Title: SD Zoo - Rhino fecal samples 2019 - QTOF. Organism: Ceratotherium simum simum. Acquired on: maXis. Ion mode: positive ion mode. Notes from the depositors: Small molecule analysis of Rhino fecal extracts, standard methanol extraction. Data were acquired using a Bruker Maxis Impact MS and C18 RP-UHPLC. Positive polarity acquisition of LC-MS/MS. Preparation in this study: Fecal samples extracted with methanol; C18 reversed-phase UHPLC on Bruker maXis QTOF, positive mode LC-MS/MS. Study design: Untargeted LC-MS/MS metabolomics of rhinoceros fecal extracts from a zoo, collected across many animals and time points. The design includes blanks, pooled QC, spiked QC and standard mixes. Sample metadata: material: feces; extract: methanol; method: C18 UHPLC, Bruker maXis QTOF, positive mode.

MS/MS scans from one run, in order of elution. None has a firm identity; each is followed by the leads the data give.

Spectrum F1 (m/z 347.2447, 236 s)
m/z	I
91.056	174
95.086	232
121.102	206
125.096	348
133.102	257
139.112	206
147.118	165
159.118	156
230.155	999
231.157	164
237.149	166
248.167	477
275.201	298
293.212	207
Ion C18H35O6+, likely [M+H]+ of C18H34O6; structure open. Likely class: Fatty Acyls. This scan alone may not settle the call. Estimated probability 0.82.
Peaks:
- 293.212 C18H29O3+ (loss of 3 H2O)
- 275.201 C18H27O2+ (loss of H8O4)
- 159.118 C12H15+
- 147.118 C11H15+
- 139.112 C9H15O+
- 133.102 C10H13+
- 125.096 C8H13O+
- 121.102 C9H13+
- 95.086 C7H11+
- 91.056 C7H7+

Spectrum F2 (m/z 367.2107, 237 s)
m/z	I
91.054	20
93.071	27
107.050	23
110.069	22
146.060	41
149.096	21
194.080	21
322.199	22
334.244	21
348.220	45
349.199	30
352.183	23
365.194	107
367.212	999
Neutral losses: H2O to 349.199. Low-mass fragments fit 93.071 C7H9+. No confident formula. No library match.

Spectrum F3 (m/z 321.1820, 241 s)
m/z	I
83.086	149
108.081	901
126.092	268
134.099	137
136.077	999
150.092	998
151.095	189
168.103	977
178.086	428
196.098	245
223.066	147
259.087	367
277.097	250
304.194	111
Ion C17H25N2O4+, likely [M+H]+ of C17H24N2O4; structure open. Estimated probability 0.87.
Peaks:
- 196.098 C10H14NO3+
- 178.086 C10H12NO2+
- 168.103 C9H14NO2+
- 150.092 C9H12NO+
- 136.077 C8H10NO+
- 126.092 C7H12NO+
- 108.081 C7H10N+
- 83.086 C6H11+

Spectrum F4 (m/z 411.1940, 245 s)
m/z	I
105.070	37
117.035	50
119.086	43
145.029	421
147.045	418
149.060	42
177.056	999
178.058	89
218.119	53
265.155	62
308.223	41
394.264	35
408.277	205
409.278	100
Likely COc1cc(C=CC(=O)NCCCCNC(=O)C=Cc2ccc(O)cc2)ccc1O (C23H26N2O5, [M+H]+). Estimated probability 0.75.
Peaks:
- 265.155 C14H21N2O3+
- 218.119 C13H16NO2+ (*CCCCNC(=O)C=Cc1ccc(O)cc1)
- 177.056 C10H9O3+ feruloyl acylium
- 149.060 C9H9O2+
- 147.045 C9H7O2+ coumaroyl acylium
- 145.029 C9H5O2+
- 119.086 C9H11+
Chance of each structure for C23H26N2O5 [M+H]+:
- COc1cc(C=CC(=O)NCCCCNC(=O)C=Cc2ccc(O)cc2)ccc1O: 0.75
- not listed: 0.25

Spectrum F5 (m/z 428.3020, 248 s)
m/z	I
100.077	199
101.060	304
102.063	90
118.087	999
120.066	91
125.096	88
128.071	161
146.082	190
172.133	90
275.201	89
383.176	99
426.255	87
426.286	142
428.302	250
Tentative composition C23H42NO6+. Estimated probability 0.57.
Peaks:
- 428.302 C23H42NO6+ precursor
- 172.133 C9H18NO2+
- 146.082 C6H12NO3+
- 128.071 C6H10NO2+
- 125.096 C8H13O+
- 120.066 C4H10NO3+
- 118.087 C5H12NO2+
- 101.060 C5H9O2+
- 100.077 C5H10NO+

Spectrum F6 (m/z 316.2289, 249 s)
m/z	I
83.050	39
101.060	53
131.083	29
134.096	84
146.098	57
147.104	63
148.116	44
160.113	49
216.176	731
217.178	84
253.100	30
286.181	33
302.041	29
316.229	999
Composition C20H30NO2+; not identified further. This scan alone may not settle the call. Estimated probability 0.97.
Peaks:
- 316.229 C20H30NO2+ precursor
- 286.181 C18H24NO2+ (loss of C2H6)
- 216.176 C15H22N+
- 160.113 C11H14N+
- 146.098 C10H12N+
- 134.096 C9H12N+
- 101.060 C5H9O2+
- 83.050 C5H7O+

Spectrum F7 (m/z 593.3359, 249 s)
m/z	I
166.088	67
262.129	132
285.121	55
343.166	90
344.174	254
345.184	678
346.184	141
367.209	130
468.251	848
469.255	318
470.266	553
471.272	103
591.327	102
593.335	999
[M+H]+ of C33H44N4O6; best candidate, uncertain: Urobilinogen, CCC1=C(C)C(Cc2[nH]c(Cc3[nH]c(CC4NC(=O)C(C)=C4CC)c(C)c3CCC(=O)O)c(CCC(=O)O)c2C)NC1=O. Estimated probability 0.57.
Peaks:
- 593.335 C33H45N4O6+ precursor
- 346.184 C23H24NO2+
- 344.174 C22H22N3O+
- 343.166 C19H23N2O4+
- 262.129 C11H20NO6+
- 166.088 C9H12NO2+
Chance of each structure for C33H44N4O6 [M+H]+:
- Urobilinogen, CCC1=C(C)C(Cc2[nH]c(Cc3[nH]c(CC4NC(=O)C(C)=C4CC)c(C)c3CCC(=O)O)c(CCC(=O)O)c2C)NC1=O: 0.57
- CCC=C(C)C(Cc1[nH]c(C=C2N=C(CC3NC(=O)C(C)=C3CC)C(C)=C2CCC(=O)O)c(CCC(=O)O)c1C)NC=O: 0.04
- CCC1=C(C)C(Cc2[nH]c(Cc3[nH]c(CC4NC(=O)C(CC)=C4C)c(C)c3CCC(=O)O)c(CCC(=O)O)c2C)NC1=O: 0.04
- not listed: 0.35

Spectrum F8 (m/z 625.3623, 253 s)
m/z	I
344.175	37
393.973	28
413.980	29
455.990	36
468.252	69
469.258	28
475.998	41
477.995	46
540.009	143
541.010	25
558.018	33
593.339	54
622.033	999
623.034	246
Composition C34H49N4O7+; not identified further. This scan alone may not settle the call. Much of the strong signal is not assigned to this ion.
